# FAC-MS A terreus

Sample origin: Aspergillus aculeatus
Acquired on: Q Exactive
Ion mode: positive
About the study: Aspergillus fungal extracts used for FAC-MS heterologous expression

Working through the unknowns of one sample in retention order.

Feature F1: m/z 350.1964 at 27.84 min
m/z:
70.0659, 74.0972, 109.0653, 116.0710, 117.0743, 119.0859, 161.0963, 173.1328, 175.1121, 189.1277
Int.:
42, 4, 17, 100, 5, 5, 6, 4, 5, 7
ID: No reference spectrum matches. Formula: undetermined. Low-mass fragments fit 116.0710 C5H10NO2+, 109.0653 C7H9O+, 70.0659 C4H8N+.

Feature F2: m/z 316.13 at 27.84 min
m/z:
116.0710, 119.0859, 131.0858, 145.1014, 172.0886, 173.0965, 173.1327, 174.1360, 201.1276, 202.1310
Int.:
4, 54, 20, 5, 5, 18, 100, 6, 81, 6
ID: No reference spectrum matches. Formula: undetermined. Low-mass fragments fit 173.1327 C13H17+, 145.1014 C11H13+, 131.0858 C10H11+, 119.0859 C9H11+.

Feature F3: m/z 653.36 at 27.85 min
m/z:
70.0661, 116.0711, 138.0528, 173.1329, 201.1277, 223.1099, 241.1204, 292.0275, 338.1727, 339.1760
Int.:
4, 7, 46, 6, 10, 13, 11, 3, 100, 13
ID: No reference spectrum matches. Formula: undetermined. Low-mass fragments fit 173.1329 C13H17+, 116.0711 C5H10NO2+.

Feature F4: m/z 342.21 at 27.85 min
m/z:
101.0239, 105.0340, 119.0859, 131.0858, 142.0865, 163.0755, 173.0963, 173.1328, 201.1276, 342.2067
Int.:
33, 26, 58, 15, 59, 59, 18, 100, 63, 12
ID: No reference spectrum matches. Formula: undetermined. Low-mass fragments fit 131.0858 C10H11+, 119.0859 C9H11+, 101.0239 C4H5O3+.

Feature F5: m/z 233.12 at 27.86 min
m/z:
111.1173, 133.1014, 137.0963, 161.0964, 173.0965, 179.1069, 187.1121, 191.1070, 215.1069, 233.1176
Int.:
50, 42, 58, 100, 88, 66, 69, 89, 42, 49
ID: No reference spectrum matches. Formula: undetermined. Low-mass fragments fit 111.1173 C8H15+.

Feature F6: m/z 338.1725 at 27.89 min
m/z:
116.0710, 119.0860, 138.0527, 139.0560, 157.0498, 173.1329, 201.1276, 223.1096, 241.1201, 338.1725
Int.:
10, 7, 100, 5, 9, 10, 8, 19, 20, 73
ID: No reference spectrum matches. Formula: undetermined. Low-mass fragments fit 173.1329 C13H17+, 119.0860 C9H11+, 116.0710 C5H10NO2+.

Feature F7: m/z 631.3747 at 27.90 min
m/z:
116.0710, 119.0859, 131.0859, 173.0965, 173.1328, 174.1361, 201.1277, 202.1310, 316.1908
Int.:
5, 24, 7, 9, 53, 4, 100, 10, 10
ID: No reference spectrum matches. Formula: undetermined. Low-mass fragments fit 173.1328 C13H17+, 131.0859 C10H11+, 119.0859 C9H11+.

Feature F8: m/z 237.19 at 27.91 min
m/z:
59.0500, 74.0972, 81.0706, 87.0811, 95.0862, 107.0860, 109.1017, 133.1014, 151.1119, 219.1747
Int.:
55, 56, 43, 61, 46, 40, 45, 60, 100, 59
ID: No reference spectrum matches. Formula: undetermined.

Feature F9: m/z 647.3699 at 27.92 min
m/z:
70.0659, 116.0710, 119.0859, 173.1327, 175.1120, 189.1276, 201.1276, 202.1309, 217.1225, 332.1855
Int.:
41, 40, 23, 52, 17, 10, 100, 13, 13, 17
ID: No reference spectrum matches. Formula: undetermined. Low-mass fragments fit 173.1327 C13H17+, 119.0859 C9H11+, 116.0710 C5H10NO2+, 70.0659 C4H8N+.

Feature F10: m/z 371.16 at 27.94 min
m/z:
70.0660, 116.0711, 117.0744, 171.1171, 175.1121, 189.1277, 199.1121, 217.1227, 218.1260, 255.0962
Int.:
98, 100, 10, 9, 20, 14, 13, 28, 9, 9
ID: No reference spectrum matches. Formula: undetermined. Low-mass fragments fit 171.1171 C13H15+, 116.0711 C5H10NO2+, 70.0660 C4H8N+.

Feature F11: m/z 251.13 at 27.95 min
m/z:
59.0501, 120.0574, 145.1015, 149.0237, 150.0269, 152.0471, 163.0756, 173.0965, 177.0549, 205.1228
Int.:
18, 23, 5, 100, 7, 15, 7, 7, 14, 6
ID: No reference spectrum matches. Formula: undetermined. Low-mass fragments fit 145.1015 C11H13+, 59.0501 C3H7O+.

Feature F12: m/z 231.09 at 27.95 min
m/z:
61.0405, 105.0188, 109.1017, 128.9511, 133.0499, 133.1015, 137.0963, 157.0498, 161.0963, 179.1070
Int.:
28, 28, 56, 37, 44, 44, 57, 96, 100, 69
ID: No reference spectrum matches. Formula: undetermined. Low-mass fragments fit 109.1017 C8H13+.

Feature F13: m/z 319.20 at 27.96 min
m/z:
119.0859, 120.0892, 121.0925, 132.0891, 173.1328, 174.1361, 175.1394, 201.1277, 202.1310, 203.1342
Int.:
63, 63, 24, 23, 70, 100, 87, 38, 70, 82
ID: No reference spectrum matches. Formula: undetermined. Low-mass fragments fit 173.1328 C13H17+, 119.0859 C9H11+.

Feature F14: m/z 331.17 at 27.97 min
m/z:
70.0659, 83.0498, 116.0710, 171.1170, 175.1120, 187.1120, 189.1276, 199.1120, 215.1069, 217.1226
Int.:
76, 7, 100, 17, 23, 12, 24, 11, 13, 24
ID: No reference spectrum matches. Formula: undetermined. Low-mass fragments fit 171.1170 C13H15+, 116.0710 C5H10NO2+, 83.0498 C5H7O+, 70.0659 C4H8N+.

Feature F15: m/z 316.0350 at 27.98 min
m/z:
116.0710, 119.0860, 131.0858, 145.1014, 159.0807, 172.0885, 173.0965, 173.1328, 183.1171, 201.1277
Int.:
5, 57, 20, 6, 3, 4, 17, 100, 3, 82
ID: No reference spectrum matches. Formula: undetermined.

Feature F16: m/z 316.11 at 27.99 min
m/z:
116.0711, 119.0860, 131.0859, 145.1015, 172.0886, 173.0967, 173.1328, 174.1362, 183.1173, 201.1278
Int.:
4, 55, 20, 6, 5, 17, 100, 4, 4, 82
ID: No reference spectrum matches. Formula: undetermined. Low-mass fragments fit 173.1328 C13H17+, 145.1015 C11H13+, 131.0859 C10H11+, 119.0860 C9H11+.

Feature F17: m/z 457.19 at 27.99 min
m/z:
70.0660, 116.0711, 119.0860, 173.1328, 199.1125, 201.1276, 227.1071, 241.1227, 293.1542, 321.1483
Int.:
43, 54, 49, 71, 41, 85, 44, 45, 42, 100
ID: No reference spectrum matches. Formula: undetermined. Low-mass fragments fit 173.1328 C13H17+, 119.0860 C9H11+, 116.0711 C5H10NO2+, 70.0660 C4H8N+.

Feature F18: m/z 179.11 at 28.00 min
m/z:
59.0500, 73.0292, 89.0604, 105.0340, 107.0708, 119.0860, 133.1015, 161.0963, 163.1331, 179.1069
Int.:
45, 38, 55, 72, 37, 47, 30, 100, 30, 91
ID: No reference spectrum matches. Formula: undetermined. Low-mass fragments fit 89.0604 C4H9O2+, 59.0500 C3H7O+.

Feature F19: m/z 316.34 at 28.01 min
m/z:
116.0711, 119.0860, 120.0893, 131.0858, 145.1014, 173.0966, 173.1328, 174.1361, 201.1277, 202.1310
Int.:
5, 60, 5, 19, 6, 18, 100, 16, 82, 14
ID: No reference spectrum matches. Formula: undetermined. Low-mass fragments fit 116.0711 C5H10NO2+.

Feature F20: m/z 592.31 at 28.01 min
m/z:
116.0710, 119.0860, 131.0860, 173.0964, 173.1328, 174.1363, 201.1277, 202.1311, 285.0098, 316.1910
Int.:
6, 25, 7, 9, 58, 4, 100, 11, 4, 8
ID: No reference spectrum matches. Formula: undetermined. Low-mass fragments fit 173.1328 C13H17+, 131.0860 C10H11+, 119.0860 C9H11+, 116.0710 C5H10NO2+.

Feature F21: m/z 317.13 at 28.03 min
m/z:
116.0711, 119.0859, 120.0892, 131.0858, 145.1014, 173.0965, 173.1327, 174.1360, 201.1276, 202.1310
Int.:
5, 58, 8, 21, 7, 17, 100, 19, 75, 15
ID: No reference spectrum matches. Formula: undetermined. Low-mass fragments fit 173.1327 C13H17+, 145.1014 C11H13+, 131.0858 C10H11+, 119.0859 C9H11+, 116.0711 C5H10NO2+.

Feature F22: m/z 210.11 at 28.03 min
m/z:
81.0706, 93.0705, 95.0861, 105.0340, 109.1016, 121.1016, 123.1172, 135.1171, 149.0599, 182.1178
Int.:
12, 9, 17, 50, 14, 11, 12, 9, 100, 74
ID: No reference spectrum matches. Formula: undetermined. Low-mass fragments fit 109.1016 C8H13+, 95.0861 C7H11+, 81.0706 C6H9+.

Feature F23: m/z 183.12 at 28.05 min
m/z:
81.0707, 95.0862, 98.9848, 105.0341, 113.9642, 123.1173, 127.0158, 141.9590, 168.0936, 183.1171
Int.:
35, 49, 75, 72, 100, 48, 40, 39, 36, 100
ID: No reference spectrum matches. Formula: undetermined. Low-mass fragments fit 123.1173 C9H15+, 95.0862 C7H11+, 81.0707 C6H9+.

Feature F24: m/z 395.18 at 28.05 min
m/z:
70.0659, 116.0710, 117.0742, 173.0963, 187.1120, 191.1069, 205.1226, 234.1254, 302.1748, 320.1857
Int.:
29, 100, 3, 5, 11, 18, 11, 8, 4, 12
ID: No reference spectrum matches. Formula: undetermined. Low-mass fragments fit 116.0710 C5H10NO2+, 70.0659 C4H8N+.

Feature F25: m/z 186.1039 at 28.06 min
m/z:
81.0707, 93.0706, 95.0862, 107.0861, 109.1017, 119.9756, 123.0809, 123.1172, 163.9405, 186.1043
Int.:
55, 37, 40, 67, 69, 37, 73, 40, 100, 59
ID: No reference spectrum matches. Formula: undetermined. Low-mass fragments fit 123.1172 C9H15+, 123.0809 C8H11O+, 109.1017 C8H13+, 107.0861 C8H11+, 95.0862 C7H11+, 93.0706 C7H9+, 81.0707 C6H9+.

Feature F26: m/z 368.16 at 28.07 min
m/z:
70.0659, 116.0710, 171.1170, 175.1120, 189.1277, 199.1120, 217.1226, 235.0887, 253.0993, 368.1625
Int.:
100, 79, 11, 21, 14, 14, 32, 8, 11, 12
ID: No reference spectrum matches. Formula: undetermined. Low-mass fragments fit 171.1170 C13H15+, 116.0710 C5H10NO2+, 70.0659 C4H8N+.

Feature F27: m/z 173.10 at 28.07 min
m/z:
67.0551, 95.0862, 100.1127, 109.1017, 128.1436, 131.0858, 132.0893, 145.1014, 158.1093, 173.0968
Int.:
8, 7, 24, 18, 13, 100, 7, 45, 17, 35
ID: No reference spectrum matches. Formula: undetermined. Low-mass fragments fit 109.1017 C8H13+, 100.1127 C6H14N+, 95.0862 C7H11+, 67.0551 C5H7+.

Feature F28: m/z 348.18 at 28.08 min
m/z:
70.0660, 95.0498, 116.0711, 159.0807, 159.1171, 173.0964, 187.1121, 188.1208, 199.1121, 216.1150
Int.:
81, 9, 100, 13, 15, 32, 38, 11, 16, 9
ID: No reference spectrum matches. Formula: undetermined. Low-mass fragments fit 159.1171 C12H15+, 116.0711 C5H10NO2+, 95.0498 C6H7O+, 70.0660 C4H8N+.

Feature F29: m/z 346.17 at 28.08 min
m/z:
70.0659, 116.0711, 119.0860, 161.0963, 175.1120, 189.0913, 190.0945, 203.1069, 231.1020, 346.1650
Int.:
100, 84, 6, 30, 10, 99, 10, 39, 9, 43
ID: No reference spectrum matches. Formula: undetermined. Low-mass fragments fit 119.0860 C9H11+, 116.0711 C5H10NO2+, 70.0659 C4H8N+.

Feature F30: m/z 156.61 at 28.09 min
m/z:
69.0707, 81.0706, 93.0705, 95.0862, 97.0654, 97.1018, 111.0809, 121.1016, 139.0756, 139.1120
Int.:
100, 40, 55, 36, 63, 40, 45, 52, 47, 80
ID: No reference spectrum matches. Formula: undetermined.
